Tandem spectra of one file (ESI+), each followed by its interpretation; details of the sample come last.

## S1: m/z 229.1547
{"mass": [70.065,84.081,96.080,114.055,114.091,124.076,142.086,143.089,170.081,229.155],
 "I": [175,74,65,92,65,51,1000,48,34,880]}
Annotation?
Tentatively Tmap, CC(C(=O)N1CCCC1C(=O)[O-])[N+](C)(C)C (C11H21N2O3, [M]+). Confidence 0.68. Observed at 0.3 min.
Chance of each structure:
  Tmap, CC(C(=O)N1CCCC1C(=O)[O-])[N+](C)(C)C as [M]+ 0.68
  C[N+](C)(C)CCC(=O)N1CCCC1C(=O)O as [M]+ (in silico) 0.03
  not listed 0.29

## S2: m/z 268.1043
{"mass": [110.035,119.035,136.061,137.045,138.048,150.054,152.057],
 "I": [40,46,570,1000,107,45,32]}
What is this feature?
Precursor loses C5H8O4 to 136.061. Tentatively Adenosine, Nc1ncnc2c1ncn2C1OC(CO)C(O)C1O (C10H13N5O4, [M+H]+). Class: Purine nucleosides. Confidence 0.65. Observed at 0.4 min.
Chance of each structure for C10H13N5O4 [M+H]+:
  Adenosine, Nc1ncnc2c1ncn2C1OC(CO)C(O)C1O 0.65
  2'-Deoxyguanosine, N=c1nc(O)c2ncn(C3CC(O)C(CO)O3)c2[nH]1 0.03
  not listed 0.32

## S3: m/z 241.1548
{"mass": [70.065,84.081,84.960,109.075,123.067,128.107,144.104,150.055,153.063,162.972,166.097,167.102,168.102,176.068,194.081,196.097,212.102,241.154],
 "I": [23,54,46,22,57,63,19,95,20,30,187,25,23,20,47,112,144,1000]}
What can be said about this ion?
Precursor loses C2H7N to 196.097. Best ion formula, uncertain: C12H21N2O3+. This spectrum alone may not be enough to confirm it. Observed at 0.4 min.

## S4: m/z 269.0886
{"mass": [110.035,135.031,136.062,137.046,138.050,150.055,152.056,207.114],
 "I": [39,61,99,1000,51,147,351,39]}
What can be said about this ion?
Precursor loses C5H8O4 to 137.046. Likely Inosine, O=c1nc[nH]c2c1ncn2C1OC(CO)C(O)C1O (C10H12N4O5, [M+H]+). Class: Purine nucleosides. Confidence 0.77. Observed at 0.4 min.
Chance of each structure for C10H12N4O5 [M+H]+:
  Inosine, O=c1nc[nH]c2c1ncn2C1OC(CO)C(O)C1O 0.77
  Allopurinol riboside, OCC1OC(n2ncc3c(O)ncnc32)C(O)C1O 0.04
  not listed 0.19

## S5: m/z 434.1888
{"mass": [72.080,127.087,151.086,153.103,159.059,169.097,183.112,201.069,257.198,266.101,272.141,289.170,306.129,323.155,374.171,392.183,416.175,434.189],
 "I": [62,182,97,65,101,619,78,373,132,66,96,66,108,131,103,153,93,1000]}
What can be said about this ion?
C17H32N5O4S2+; most likely C17H31N5O4S2 as [M+H]+. No structure assigned. This scan alone may not settle the call. Confidence 0.81. Observed at 0.5 min.

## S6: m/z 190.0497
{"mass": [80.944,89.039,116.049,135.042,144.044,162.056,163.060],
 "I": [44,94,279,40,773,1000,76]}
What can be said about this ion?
Precursor loses CO to 162.056, CH2O2 to 144.044, C2H2O3 to 116.049. Likely Kynurenic acid, O=C(O)c1cc(=O)c2ccccc2[nH]1 (C10H7NO3, [M+H]+). Class: Quinolines and derivatives. Confidence 0.78. Observed at 1.7 min.
Chance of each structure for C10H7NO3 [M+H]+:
  Kynurenic acid, O=C(O)c1cc(=O)c2ccccc2[nH]1 0.78
  8-hydroxy-2-quinolinecarboxylic acid, O=C(O)c1ccc2cccc(O)c2n1 0.05
  not listed 0.17

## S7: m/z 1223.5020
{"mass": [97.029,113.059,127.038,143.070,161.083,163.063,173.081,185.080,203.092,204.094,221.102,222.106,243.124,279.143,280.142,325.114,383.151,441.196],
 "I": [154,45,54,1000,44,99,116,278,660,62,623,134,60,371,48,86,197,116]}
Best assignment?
Fragments with one fitting formula: 143.070 C7H11O3+, 97.029 C5H5O2+. No confident formula. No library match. Observed at 2.8 min.

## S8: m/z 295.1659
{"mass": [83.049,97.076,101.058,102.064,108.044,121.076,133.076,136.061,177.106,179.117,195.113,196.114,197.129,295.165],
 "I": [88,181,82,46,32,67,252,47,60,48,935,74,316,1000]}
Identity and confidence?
Fragments with one fitting formula: 133.076 C8H9N2+, 121.076 C7H9N2+, 97.076 C5H9N2+, 83.049 C5H7O+. Formula candidates: C15H23N2O4+ 0.39. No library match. Observed at 3.0 min.

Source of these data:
Sample origin: Homo sapiens
Mass spectrometer: maXis
Preparation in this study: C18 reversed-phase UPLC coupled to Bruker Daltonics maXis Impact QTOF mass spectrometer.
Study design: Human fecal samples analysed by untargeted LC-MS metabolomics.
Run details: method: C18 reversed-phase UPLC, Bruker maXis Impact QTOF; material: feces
Study: ONR - Human- QTOF
Keywords: human, fecal
Repository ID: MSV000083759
